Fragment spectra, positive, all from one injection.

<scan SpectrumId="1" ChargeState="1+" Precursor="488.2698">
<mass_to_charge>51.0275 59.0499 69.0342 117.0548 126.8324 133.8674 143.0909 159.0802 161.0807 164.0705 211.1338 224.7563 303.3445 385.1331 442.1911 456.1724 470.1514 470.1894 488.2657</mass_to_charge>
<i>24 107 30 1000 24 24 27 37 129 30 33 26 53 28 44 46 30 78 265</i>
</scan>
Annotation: Small ions: 117.0548 C5H9O3+, 59.0499 C3H7O+. Ranked ion formulas (unconfirmed): C20H42NO12+ (50% of fragment height). Eluted at 432 s.

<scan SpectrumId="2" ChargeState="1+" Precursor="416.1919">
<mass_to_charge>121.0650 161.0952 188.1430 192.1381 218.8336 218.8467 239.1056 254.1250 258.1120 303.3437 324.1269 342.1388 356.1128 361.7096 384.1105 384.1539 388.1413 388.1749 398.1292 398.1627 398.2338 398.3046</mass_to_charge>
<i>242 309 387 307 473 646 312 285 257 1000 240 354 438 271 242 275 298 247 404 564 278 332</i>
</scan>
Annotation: Small ions: 121.0650 C8H9O+. Eluted at 443 s.

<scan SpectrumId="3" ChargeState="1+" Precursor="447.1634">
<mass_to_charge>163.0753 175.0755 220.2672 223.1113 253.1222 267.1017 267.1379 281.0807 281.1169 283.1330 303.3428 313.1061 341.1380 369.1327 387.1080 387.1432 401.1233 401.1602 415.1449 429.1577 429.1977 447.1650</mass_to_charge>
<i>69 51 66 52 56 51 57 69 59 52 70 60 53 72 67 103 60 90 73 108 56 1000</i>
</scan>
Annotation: Ion formula probably C23H27O9+. A better scan would help confirm this. (p = 0.86). Eluted at 447 s.
Peak formulas, by exact mass: 163.0753: C10H11O2+; 175.0755: C11H11O2+; 253.1222: C17H17O2+; 267.1017: C17H15O3+; 267.1379: C18H19O2+; 281.0807: C17H13O4+; 283.1330: C18H19O3+; 387.1080: C20H19O8+ (loss of C3H8O); 401.1233: C21H21O8+ (loss of C2H6O); 401.1602: C22H25O7+ (loss of CH2O2); 447.1650: precursor

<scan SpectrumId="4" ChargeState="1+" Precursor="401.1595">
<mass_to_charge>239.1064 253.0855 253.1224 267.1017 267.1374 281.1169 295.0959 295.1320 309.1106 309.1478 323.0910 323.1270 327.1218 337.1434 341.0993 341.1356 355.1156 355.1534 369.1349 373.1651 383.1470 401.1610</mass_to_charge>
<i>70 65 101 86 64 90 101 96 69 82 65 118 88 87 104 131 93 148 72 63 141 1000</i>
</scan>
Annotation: Composition C22H25O7+; not identified further. Eluted at 448 s.

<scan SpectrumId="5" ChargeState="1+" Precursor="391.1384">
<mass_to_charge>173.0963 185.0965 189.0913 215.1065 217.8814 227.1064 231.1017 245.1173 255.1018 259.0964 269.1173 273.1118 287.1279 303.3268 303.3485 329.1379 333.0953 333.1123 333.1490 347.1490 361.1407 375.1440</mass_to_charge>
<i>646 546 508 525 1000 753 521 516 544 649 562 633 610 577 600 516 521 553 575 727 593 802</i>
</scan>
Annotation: Ion formula probably C20H23O8+. Eluted at 449 s.

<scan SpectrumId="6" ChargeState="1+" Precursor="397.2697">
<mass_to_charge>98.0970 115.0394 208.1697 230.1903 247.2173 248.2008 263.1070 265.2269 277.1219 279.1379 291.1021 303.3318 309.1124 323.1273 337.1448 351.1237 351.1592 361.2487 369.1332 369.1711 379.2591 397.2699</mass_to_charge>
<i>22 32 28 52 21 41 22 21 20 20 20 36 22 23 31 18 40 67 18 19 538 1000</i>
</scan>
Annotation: Ranked ion formulas (unconfirmed): C21H37N2O5+ (53% of fragment height). Top candidate: [M+H]+ of C21H36N2O5. If C21H37N2O5+: peaks explained: 379.2591 C21H35N2O4+, 361.2487 C21H33N2O3+, 248.2008 C16H26NO+, 230.1903 C16H24N+, 208.1697 C13H22NO+, 115.0394 C5H7O3+, 98.0970 C6H12N+. Eluted at 454 s.

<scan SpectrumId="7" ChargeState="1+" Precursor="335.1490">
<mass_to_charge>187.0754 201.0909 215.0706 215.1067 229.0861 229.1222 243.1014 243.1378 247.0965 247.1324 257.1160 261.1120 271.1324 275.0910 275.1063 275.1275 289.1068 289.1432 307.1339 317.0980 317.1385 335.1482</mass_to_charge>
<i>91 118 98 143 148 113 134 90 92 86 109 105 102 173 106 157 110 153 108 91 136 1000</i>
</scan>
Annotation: Composition C18H23O6+; not identified further. (p = 0.99). Eluted at 455 s.
Peak formulas, by exact mass: 187.0754: C12H11O2+; 201.0909: C13H13O2+; 215.0706: C13H11O3+; 215.1067: C14H15O2+; 229.0861: C14H13O3+; 229.1222: C15H17O2+; 243.1014: C15H15O3+ (loss of C3H8O3); 243.1378: C16H19O2+ (loss of C2H4O4); 247.0965: C14H15O4+ (loss of C4H8O2); 261.1120: C15H17O4+ (loss of C3H6O2); 289.1432: C17H21O4+ (loss of CH2O2); 317.1385: C18H21O5+ (loss of H2O); 335.1482: precursor

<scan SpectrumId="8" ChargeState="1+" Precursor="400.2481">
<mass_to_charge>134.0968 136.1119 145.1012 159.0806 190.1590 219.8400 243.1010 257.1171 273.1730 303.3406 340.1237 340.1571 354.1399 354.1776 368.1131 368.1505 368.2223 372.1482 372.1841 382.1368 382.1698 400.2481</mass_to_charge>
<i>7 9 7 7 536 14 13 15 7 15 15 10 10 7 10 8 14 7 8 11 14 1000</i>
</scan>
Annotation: Ranked ion formulas (unconfirmed): C24H34NO4+ (50% of fragment height). Top candidate: [M+H]+ of C24H33NO4. Eluted at 483 s.

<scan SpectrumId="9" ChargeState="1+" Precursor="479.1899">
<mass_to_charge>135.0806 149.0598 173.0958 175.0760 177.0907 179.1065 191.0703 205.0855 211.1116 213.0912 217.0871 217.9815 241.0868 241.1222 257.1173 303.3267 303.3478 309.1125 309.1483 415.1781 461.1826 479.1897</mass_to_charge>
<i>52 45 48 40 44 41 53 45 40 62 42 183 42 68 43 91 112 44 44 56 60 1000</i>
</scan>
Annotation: Small ions: 135.0806 C9H11O+. Eluted at 495 s.

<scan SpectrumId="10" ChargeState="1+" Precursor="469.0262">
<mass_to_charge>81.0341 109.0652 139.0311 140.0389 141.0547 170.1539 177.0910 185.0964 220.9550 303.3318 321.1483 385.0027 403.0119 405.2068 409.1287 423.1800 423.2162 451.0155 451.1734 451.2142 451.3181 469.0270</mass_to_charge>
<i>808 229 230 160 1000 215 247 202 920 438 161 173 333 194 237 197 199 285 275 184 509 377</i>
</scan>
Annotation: Small ions: 109.0652 C7H9O+, 81.0341 C5H5O+. Eluted at 500 s.

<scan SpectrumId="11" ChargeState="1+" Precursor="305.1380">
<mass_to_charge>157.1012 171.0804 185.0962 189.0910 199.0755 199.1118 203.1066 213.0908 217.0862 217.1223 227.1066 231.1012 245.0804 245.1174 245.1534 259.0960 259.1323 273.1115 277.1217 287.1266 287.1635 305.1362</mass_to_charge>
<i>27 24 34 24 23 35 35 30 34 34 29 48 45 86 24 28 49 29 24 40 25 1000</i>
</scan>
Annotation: Mass differences fit CH2O2 to 259.1323, C2H6O to 259.0960, C2H4O2 to 245.1174. Small ions: 157.1012 C12H13+. Eluted at 504 s.

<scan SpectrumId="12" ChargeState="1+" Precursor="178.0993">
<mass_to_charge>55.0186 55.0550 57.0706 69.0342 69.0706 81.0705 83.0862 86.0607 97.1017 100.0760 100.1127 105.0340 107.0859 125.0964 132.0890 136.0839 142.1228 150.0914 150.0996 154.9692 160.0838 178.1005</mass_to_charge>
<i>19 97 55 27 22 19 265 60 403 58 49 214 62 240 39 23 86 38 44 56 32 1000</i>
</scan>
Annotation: Tentatively 8-chlorooctanamide, NC(=O)CCCCCCCCl (C8H16ClNO, [M+H]+). (p = 0.60). Eluted at 511 s.
Candidates for C8H16ClNO [M+H]+, with the chance of each: 8-chlorooctanamide, NC(=O)CCCCCCCCl: 0.60; not listed: 0.40
Peak formulas, by exact mass: 55.0186: C3H3O+; 55.0550: C4H7+; 57.0706: C4H9+; 69.0342: C4H5O+; 69.0706: C5H9+; 81.0705: C6H9+ (loss of C2H8ClNO); 83.0862: C6H11+ (loss of C2H6ClNO); 86.0607: C4H8NO+ (loss of C4H9Cl); 97.1017: C7H13+ (loss of CH4ClNO); 100.0760: C5H10NO+ (loss of C3H7Cl); 100.1127: C6H14N+ (loss of C2H3ClO); 142.1228: C8H16NO+ (loss of HCl); 178.1005: precursor

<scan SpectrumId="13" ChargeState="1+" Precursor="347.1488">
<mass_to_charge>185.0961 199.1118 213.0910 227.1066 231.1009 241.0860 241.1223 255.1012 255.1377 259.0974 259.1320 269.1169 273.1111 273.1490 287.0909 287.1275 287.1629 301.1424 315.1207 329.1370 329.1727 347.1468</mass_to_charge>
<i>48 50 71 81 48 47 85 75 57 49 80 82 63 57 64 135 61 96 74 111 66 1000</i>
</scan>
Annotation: Mass differences fit C2H2O3 to 273.1490, C6H10O5 to 185.0961. Eluted at 542 s.

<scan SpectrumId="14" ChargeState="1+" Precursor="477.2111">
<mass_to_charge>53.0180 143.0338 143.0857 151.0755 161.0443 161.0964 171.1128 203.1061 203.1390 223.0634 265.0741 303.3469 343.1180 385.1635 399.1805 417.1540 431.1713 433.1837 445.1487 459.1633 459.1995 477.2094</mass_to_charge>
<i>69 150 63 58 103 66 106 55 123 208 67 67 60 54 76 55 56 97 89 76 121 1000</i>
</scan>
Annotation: Mass differences fit C2H6O to 431.1713. Small ions: 143.0857 C11H11+. Ranked ion formulas (unconfirmed): C24H30N4NaO5+ (70% of fragment height). Eluted at 543 s.

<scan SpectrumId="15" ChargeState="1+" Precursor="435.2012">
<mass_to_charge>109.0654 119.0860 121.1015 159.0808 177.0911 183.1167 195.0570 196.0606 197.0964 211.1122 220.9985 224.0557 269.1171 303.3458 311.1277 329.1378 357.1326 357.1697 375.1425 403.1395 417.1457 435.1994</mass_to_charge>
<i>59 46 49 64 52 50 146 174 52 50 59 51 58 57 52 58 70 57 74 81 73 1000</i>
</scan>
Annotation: Small ions: 121.1015 C9H13+, 119.0860 C9H11+, 109.0654 C7H9O+. Eluted at 556 s.

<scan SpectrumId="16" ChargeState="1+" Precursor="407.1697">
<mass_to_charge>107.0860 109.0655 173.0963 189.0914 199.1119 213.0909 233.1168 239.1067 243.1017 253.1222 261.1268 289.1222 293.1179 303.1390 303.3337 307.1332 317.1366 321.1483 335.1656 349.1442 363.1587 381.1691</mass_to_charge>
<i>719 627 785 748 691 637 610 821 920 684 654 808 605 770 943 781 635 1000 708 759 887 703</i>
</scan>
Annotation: Ion C21H27O8+, likely [M+H]+ of C21H26O8; structure open. (p = 0.74). Eluted at 557 s.
Candidates for C21H26O8 [M+H]+, with the chance of each: C=C(C)C(=O)OC1CC(C)C2(O)CCC(C)(C=C3OC(=O)C(COC(C)=O)=C31)O2: 0.12; C=C(C)C(=O)OC1CC2(C)OC2CCC(C)(O)C=C2OC(=O)C(COC(C)=O)=C21: 0.03; not listed: 0.85
Peak formulas, by exact mass: 107.0860: C8H11+; 109.0655: C7H9O+; 173.0963: C12H13O+; 189.0914: C12H13O2+; 199.1119: C14H15O+; 213.0909: C14H13O2+; 239.1067: C16H15O2+; 243.1017: C15H15O3+; 253.1222: C17H17O2+; 289.1222: C20H17O2+; 293.1179: C19H17O3+; 307.1332: C20H19O3+

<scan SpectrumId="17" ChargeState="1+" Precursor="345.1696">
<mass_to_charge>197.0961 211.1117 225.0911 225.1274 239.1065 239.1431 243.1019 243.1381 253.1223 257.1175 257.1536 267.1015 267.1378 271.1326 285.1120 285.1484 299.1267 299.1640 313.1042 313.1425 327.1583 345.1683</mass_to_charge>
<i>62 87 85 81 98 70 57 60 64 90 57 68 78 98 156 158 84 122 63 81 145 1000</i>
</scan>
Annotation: Mass differences fit CH2O2 to 299.1640, C2H4O2 to 285.1484. Eluted at 568 s.

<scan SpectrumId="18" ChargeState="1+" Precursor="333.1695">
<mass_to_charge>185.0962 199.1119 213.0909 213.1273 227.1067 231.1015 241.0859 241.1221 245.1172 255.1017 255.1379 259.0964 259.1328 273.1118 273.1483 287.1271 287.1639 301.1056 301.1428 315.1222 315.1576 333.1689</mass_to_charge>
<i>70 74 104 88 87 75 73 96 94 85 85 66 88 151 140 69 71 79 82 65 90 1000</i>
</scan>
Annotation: Composition C19H25O5+; not identified further. (p = 1.00). Eluted at 568 s.
Peak formulas, by exact mass: 185.0962: C13H13O+; 199.1119: C14H15O+; 213.0909: C14H13O2+; 213.1273: C15H17O+; 227.1067: C15H15O2+; 231.1015: C14H15O3+; 245.1172: C15H17O3+ (loss of C4H8O2); 255.1017: C16H15O3+ (loss of C3H10O2); 255.1379: C17H19O2+ (loss of C2H6O3); 259.0964: C15H15O4+ (loss of C4H10O); 259.1328: C16H19O3+ (loss of C3H6O2); 333.1689: precursor

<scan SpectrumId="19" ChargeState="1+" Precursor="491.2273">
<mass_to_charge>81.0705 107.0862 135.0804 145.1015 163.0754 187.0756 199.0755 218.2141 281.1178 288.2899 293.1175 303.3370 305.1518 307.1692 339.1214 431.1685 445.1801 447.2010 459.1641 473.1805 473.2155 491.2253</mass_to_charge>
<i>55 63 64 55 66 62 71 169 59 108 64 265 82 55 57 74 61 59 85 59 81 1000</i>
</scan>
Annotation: Ion formula probably C26H35O9+. (p = 0.57). Eluted at 570 s.
Peak formulas, by exact mass: 81.0705: C6H9+; 107.0862: C8H11+; 135.0804: C9H11O+; 145.1015: C11H13+; 163.0754: C10H11O2+; 187.0756: C12H11O2+; 199.0755: C13H11O2+; 281.1178: C18H17O3+; 307.1692: C21H23O2+; 447.2010: C24H31O8+ (loss of C2H4O); 491.2253: precursor

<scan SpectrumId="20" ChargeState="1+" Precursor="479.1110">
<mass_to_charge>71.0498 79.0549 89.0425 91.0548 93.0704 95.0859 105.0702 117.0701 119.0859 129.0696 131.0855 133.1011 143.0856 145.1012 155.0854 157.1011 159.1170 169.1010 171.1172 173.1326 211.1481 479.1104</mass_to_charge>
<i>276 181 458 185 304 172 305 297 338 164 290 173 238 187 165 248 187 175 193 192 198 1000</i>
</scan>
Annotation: Small ions: 173.1326 C13H17+, 171.1172 C13H15+, 159.1170 C12H15+, 157.1011 C12H13+, 145.1012 C11H13+, 143.0856 C11H11+, 133.1011 C10H13+, 131.0855 C10H11+, 119.0859 C9H11+, 117.0701 C9H9+, 105.0702 C8H9+, 95.0859 C7H11+, 93.0704 C7H9+, 91.0548 C7H7+, 79.0549 C6H7+, 71.0498 C4H7O+. Possible markers: 91.0548 (benzyl or tropylium). Ranked ion formulas (unconfirmed): C21H23N2O9S+ (91% of fragment height). Eluted at 580 s.

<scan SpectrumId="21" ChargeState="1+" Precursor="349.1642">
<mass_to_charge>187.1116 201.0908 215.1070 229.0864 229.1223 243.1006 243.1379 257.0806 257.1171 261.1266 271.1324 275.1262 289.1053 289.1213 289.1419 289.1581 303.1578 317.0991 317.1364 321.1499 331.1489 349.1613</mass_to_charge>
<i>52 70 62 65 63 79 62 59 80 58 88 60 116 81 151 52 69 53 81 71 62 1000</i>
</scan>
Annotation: Mass differences fit C6H10O5 to 187.1116. Eluted at 584 s.

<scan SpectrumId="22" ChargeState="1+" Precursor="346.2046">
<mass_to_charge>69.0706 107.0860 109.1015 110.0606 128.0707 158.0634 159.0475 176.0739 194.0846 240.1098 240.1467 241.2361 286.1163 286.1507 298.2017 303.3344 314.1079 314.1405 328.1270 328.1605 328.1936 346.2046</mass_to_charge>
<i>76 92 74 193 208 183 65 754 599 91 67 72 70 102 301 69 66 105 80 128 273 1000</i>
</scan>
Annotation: Mass differences fit CH4S to 298.2017. Ranked ion formulas (unconfirmed): C17H32NO4S+ (56% of fragment height). Top candidate: [M+H]+ of C17H31NO4S. If C17H32NO4S+: main product ions: 298.2017 C16H28NO4+, 194.0846 C7H16NO3S+, 176.0739 C7H14NO2S+, 159.0475 C7H11O2S+, 158.0634 C7H12NOS+, 128.0707 C6H10NO2+, 110.0606 C6H8NO+, 109.1015 C8H13+, 107.0860 C8H11+, 69.0706 C5H9+. Eluted at 586 s.

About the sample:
Listed for the study as a whole: Synechococcus, environmental samples
MS platform: Orbitrap QExactive HF
Preparation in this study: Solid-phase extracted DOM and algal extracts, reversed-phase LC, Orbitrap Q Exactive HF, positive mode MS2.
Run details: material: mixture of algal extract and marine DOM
Project: DOM Interlab-LCMS 2021 - lab15
Tags: DOM, Interlab Study
